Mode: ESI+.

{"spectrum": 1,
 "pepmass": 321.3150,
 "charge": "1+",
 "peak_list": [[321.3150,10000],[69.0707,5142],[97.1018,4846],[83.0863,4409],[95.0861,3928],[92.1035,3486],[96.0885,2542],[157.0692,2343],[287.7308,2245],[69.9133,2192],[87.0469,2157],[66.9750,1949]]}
Tentative composition C22H41O+. RT = 155 s CE 30.
Peak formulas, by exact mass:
  m/z 321.3150 C22H41O+ (precursor)
  m/z 97.1018 C7H13+
  m/z 95.0861 C7H11+
  m/z 83.0863 C6H11+
  m/z 69.0707 C5H9+

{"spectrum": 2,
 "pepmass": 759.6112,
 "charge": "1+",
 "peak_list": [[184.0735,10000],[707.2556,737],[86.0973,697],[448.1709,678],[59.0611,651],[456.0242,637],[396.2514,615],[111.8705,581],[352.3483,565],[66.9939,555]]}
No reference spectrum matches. Formula: undetermined. RT = 165 s CE 30.

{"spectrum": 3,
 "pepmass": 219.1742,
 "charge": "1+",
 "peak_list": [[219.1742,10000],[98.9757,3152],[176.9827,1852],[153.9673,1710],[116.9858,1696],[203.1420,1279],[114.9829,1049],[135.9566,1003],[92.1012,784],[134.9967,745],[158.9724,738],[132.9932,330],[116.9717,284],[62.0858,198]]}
Tentative composition C15H23O+. May be an in-source fragment. RT = 164 s CE 30.

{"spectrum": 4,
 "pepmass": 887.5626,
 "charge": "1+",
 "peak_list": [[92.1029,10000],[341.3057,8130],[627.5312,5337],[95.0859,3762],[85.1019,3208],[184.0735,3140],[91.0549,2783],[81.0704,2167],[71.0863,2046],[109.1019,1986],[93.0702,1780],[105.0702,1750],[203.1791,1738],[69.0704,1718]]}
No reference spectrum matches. Formula: undetermined. RT = 168 s CE 30.

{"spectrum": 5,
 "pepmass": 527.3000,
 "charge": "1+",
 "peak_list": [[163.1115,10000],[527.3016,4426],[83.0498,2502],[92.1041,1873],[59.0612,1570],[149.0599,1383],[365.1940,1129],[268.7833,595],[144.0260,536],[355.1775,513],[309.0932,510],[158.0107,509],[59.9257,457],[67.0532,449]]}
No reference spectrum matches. Formula: undetermined. RT = 159 s CE 30.

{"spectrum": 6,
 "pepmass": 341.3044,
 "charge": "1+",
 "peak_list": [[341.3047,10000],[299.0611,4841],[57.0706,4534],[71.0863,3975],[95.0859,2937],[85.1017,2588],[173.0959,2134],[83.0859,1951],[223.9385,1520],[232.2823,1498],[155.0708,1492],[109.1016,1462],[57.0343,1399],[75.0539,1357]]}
Ion formula C21H41O3+; adduct and structure open. RT = 168 s CE 30.
Peak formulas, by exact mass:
  m/z 341.3047 C21H41O3+ (precursor)
  m/z 109.1016 C8H13+
  m/z 95.0859 C7H11+
  m/z 85.1017 C6H13+
  m/z 83.0859 C6H11+
  m/z 71.0863 C5H11+
  m/z 57.0706 C4H9+
  m/z 57.0343 C3H5O+

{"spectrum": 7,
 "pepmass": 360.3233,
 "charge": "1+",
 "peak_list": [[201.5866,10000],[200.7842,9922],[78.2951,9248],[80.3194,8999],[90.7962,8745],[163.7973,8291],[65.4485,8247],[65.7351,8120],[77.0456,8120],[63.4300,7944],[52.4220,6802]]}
Ion formula C22H43NNaO+; adduct and structure open. Another ion of the same compound would help confirm this. Much of the strong signal is not assigned to this ion. RT = 155 s CE 30.

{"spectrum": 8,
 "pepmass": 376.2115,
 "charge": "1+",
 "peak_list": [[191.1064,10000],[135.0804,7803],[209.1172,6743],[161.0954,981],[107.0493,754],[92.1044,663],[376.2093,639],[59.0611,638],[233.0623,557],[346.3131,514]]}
[M+NH4]+ of C21H26O5, probably Bisphenol A (2,3-dihydroxypropyl) glycidyl ether, CC(C)(c1ccc(OCC(O)CO)cc1)c1ccc(OCC2CO2)cc1. Likely class: Benzene and substituted derivatives. RT = 152 s CE 30.
Candidates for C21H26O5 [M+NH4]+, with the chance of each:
  Bisphenol A (2,3-dihydroxypropyl) glycidyl ether, CC(C)(c1ccc(OCC(O)CO)cc1)c1ccc(OCC2CO2)cc1: 0.88
  not listed: 0.12
Peak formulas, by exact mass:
  m/z 376.2093 C21H30NO5+ (precursor)
  m/z 209.1172 C12H17O3+ (piece *C(C)(C)c1ccc(OCC(O)CO)cc1)
  m/z 191.1064 C12H15O2+ (piece *C(C)(C)c1ccc(OCC2CO2)cc1)
  m/z 135.0804 C9H11O+
  m/z 107.0493 C7H7O+

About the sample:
Species: Homo sapiens
Mass spectrometer: Thermo Q Exactive Orbitrap
Sample metadata: extract: MeOH:MeCN:H2O (5:3:2); material: cultured CD34+-derived reticulocytes; method: lipidomics, positive mode
Data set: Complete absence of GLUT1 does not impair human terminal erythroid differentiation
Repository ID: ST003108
